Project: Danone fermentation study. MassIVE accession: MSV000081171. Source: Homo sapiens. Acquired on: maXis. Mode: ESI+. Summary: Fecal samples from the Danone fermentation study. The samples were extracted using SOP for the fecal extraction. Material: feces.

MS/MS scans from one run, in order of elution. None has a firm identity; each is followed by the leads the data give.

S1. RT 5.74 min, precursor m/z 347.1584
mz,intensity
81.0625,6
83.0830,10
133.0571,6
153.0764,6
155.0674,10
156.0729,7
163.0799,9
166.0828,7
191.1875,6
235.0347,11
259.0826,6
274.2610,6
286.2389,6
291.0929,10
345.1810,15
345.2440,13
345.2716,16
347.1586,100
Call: Ion formula probably C14H29NaO6P+. This scan alone may not settle the call.

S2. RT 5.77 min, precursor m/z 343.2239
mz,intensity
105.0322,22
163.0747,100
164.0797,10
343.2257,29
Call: [M+Na]+ of C20H32O3, probably Grindelic acid, CC1=CCC2C(C)(C)CCCC2(C)C12CCC(C)(CC(=O)O)O2. This scan alone may not settle the call.
Chance of each structure for C20H32O3 [M+Na]+: Grindelic acid, CC1=CCC2C(C)(C)CCCC2(C)C12CCC(C)(CC(=O)O)O2 (76%) | not listed (24%)
Peak formulas, by exact mass: 343.2257: precursor | 163.0747: C10H11O2+ | 105.0322: C7H5O+

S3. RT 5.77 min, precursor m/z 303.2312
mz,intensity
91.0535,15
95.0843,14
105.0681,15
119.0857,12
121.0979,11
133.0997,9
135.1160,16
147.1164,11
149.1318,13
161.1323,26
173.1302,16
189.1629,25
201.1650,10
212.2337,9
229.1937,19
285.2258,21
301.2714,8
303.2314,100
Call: Ion formula C20H31O2+; adduct and structure open.

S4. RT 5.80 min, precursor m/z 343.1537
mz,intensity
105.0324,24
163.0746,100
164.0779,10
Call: Likely Di(propylene glycol) dibenzoate, CC(COCC(C)OC(=O)c1ccccc1)OC(=O)c1ccccc1 or a close isomer (C20H22O5, [M+H]+). Likely class: Benzene and substituted derivatives.
Chance of each structure for C20H22O5 [M+H]+: Di(propylene glycol) dibenzoate, CC(COCC(C)OC(=O)c1ccccc1)OC(=O)c1ccccc1 (34%) | 2-(2-benzoyloxypropoxy)propyl benzoate, CC(COC(=O)c1ccccc1)OCC(C)OC(=O)c1ccccc1 (11%) | 3-(3-benzoyloxypropoxy)propyl benzoate, O=C(OCCCOCCCOC(=O)c1ccccc1)c1ccccc1 (10%) | 2-(1-benzoyloxypropan-2-yloxy)propyl benzoate, CC(COC(=O)c1ccccc1)OC(C)COC(=O)c1ccccc1 (9%) | not listed (36%)
Peak formulas, by exact mass: 163.0746: C10H11O2+ | 105.0324: C7H5O+

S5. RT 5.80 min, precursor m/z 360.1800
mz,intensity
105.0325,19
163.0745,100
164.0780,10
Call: [M+NH4]+ of C20H22O5; best candidate, uncertain: Di(propylene glycol) dibenzoate, CC(COCC(C)OC(=O)c1ccccc1)OC(=O)c1ccccc1. Likely class: Benzene and substituted derivatives.
Chance of each structure for C20H22O5 [M+NH4]+: Di(propylene glycol) dibenzoate, CC(COCC(C)OC(=O)c1ccccc1)OC(=O)c1ccccc1 (51%) | 2-(2-benzoyloxypropoxy)propyl benzoate, CC(COC(=O)c1ccccc1)OCC(C)OC(=O)c1ccccc1 (14%) | 2-(1-benzoyloxypropan-2-yloxy)propyl benzoate, CC(COC(=O)c1ccccc1)OC(C)COC(=O)c1ccccc1 (6%) | 3-(3-benzoyloxypropoxy)propyl benzoate, O=C(OCCCOCCCOC(=O)c1ccccc1)c1ccccc1 (4%) | not listed (25%)
Peak formulas, by exact mass: 163.0745: C10H11O2+ | 105.0325: C7H5O+

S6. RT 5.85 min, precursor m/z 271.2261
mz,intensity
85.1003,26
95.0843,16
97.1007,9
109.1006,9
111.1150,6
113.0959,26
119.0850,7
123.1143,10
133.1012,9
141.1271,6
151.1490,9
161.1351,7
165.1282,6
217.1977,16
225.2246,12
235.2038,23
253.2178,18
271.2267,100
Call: C16H31O3+; most likely C16H30O3 as [M+H]+. No structure assigned.

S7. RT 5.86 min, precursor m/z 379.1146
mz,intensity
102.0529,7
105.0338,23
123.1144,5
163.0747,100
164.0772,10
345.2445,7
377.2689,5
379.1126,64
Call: Ion formula probably C20H20NaO6+. This scan alone may not settle the call.
Peak formulas, by exact mass: 379.1126: precursor | 163.0747: C10H11O2+ | 105.0338: C7H5O+

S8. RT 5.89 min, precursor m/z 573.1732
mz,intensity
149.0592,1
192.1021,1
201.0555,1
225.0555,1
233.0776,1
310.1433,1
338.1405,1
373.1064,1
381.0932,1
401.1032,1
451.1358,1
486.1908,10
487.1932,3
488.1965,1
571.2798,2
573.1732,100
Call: Ion formula probably C30H30NaO10+. This scan alone may not settle the call.

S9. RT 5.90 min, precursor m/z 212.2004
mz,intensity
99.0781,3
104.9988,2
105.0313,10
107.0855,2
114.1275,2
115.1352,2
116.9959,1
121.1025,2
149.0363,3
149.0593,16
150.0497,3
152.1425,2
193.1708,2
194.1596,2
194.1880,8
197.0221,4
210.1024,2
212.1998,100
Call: Ion formula probably C13H26NO+. This scan alone may not settle the call.

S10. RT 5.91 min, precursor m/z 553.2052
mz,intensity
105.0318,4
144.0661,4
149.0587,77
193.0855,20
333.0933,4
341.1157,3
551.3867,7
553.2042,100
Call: Ion formula probably C28H34NaO10+. This scan alone may not settle the call.
Chance of each structure for C28H34O10 [M+Na]+: O=C(CCCCC(=O)OCCOCCC(=O)Oc1ccccc1)OCCOCCOC(=O)c1ccccc1 (15%) | bis[2-(2-benzoyloxyethoxy)ethyl] hexanedioate, O=C(CCCCC(=O)OCCOCCOC(=O)c1ccccc1)OCCOCCOC(=O)c1ccccc1 (12%) | not listed (73%)
Peak formulas, by exact mass: 553.2042: precursor | 333.0933: C15H18NaO7+ | 193.0855: C11H13O3+ | 149.0587: C9H9O2+

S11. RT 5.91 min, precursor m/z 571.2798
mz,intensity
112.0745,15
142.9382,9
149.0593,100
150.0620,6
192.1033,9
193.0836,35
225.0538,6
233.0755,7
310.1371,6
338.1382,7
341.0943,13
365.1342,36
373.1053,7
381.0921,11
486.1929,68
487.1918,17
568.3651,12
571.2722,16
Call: Ion formula C34H39N2O6+; adduct and structure open. This scan alone may not settle the call.

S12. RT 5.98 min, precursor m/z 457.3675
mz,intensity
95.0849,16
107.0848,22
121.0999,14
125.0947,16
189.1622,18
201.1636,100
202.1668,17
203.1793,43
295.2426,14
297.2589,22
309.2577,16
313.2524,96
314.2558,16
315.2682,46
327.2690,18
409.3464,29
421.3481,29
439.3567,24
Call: C30H49O3+; most likely C30H48O3 as [M+H]+. No structure assigned.

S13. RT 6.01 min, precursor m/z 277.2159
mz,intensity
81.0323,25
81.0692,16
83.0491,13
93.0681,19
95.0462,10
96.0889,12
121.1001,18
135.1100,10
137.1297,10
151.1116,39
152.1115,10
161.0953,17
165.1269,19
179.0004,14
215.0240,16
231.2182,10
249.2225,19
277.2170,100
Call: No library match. No formula scored well. Small ions: 165.1269 C11H17O+, 121.1001 C9H13+, 83.0491 C5H7O+, 81.0692 C6H9+.

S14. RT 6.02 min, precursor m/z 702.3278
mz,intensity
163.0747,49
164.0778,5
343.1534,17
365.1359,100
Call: Tentatively Di(propylene glycol) dibenzoate, CC(COCC(C)OC(=O)c1ccccc1)OC(=O)c1ccccc1 or a related isomer (C20H22O5, [2M+NH4]+). Another ion of the same compound would help confirm this.
Peak formulas, by exact mass: 365.1359: C22H21O5+ | 343.1534: C20H23O5+ | 163.0747: C10H11O2+

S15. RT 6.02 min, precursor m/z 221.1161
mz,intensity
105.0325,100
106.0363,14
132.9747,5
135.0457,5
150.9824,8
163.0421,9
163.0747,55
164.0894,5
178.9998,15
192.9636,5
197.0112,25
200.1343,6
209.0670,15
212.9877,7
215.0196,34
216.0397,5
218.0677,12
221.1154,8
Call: C13H17O3+; most likely C13H16O3 as [M+H]+. No structure assigned. Likely class: Benzene and substituted derivatives.
Peak formulas, by exact mass: 221.1154: precursor | 163.0747: C10H11O2+ | 105.0325: C7H5O+

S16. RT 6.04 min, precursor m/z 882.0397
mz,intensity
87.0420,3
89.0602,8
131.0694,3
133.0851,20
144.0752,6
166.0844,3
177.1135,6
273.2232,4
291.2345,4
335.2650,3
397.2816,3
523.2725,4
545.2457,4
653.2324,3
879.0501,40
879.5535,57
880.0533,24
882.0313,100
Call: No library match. No formula scored well. Small ions: 133.0851 C6H13O3+, 131.0694 C6H11O3+. Often a marker: 133.0851 (polyethylene glycol unit); isomers are possible.

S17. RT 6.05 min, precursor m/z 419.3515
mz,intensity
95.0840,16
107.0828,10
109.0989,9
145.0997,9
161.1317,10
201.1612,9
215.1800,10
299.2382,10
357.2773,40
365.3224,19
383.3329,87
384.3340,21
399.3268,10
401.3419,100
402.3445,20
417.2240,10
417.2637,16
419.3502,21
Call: Ion formula C27H47O3+; adduct and structure open.

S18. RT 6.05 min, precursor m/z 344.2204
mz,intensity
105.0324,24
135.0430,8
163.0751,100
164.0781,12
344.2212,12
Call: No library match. Tentative formulas, best first: C21H30NO3+ 0.45.

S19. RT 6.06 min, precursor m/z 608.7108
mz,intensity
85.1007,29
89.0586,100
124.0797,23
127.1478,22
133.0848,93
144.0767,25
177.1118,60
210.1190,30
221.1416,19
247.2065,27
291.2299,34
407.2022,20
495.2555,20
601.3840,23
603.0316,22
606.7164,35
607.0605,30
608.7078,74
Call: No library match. No formula scored well. Small ions: 127.1478 C9H19+, 85.1007 C6H13+.

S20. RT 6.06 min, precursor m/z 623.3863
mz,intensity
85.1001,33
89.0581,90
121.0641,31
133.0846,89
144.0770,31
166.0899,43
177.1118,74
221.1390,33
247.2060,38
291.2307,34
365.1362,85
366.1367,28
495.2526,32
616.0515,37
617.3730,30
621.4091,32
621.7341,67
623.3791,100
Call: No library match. No formula scored well. Small ions: 121.0641 C8H9O+, 85.1001 C6H13+.

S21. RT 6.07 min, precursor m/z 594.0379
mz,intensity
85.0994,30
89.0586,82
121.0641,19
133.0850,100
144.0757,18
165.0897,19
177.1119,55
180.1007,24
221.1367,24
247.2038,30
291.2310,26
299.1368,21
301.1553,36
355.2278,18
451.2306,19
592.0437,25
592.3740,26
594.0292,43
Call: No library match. No formula scored well. Small ions: 144.0757 C5H10N3O2+, 133.0850 C6H13O3+, 121.0641 C8H9O+. Often a marker: 133.0850 (polyethylene glycol unit); isomers are possible.

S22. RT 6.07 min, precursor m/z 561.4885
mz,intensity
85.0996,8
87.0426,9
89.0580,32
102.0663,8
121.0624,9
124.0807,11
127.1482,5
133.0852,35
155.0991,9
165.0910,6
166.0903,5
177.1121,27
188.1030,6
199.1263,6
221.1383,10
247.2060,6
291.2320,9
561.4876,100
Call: Ion formula C36H65O4+; adduct and structure open. This scan alone may not settle the call.

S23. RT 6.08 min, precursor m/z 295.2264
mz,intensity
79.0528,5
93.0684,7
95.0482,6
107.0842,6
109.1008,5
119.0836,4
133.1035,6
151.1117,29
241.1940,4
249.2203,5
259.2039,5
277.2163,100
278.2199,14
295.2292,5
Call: Ion formula C18H31O3+; adduct and structure open. This scan alone may not settle the call.

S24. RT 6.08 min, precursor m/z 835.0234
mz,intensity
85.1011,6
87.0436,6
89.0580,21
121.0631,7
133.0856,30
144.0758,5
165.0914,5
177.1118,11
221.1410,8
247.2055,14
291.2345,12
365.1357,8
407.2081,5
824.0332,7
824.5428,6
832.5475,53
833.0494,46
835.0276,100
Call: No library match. No formula scored well. Small ions: 144.0758 C5H10N3O2+, 133.0856 C6H13O3+, 87.0436 C4H7O2+, 85.1011 C6H13+. Often a marker: 133.0856 (polyethylene glycol unit); isomers are possible.

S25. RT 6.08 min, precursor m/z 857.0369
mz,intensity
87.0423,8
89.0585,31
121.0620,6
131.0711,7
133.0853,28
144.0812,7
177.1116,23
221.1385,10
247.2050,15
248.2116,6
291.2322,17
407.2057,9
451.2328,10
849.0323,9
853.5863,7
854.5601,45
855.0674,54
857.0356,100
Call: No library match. No formula scored well. Small ions: 133.0853 C6H13O3+. Often a marker: 133.0853 (polyethylene glycol unit); isomers are possible.
